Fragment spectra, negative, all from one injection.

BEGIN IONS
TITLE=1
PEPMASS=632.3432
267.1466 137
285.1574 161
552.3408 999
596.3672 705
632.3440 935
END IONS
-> Ion C29H51ClN5O8-, likely [M+Cl]- of C29H51N5O8; structure open. This scan alone may not settle the call.
Peak assignments: 632.3440: C29H51ClN5O8- (precursor); 596.3672: C29H50N5O8- (loss of HCl); 285.1574: C12H21N4O4-; 267.1466: C12H19N4O3-

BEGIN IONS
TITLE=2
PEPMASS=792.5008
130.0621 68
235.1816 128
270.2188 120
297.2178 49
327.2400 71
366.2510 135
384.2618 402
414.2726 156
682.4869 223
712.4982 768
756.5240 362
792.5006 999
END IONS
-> Tentatively Aspercryptin A1, CCCCCCCCCCC(CO)NC(=O)C(CC(N)=O)NC(=O)C(CCCCCC)NC(=O)C(NC(=O)C(NC(=O)C(N)CO)C(C)O)C(C)CC or a related isomer (C37H71N7O9, [M+Cl]-). Another ion of the same compound would help confirm this.
Peak assignments: 792.5006: C37H71ClN7O9- (precursor); 756.5240: C37H70N7O9- (loss of HCl); 682.4869: C34H64N7O7-; 414.2726: C19H36N5O5-; 384.2618: C18H34N5O4-; 366.2510: C18H32N5O3-; 327.2400: C16H31N4O3-; 270.2188: C14H28N3O2-; 235.1816: C14H23N2O-; 130.0621: C4H8N3O2-

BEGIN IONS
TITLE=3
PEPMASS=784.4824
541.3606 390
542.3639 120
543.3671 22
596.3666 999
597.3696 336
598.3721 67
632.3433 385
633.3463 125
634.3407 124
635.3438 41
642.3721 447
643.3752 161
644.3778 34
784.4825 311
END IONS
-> Best ion formula, uncertain: C37H66N7O11-. This scan alone may not settle the call.
Peak assignments: 784.4825: C37H66N7O11- (precursor); 642.3721: C30H52N5O10-; 634.3407: C26H48N7O11-; 596.3666: C29H50N5O8-
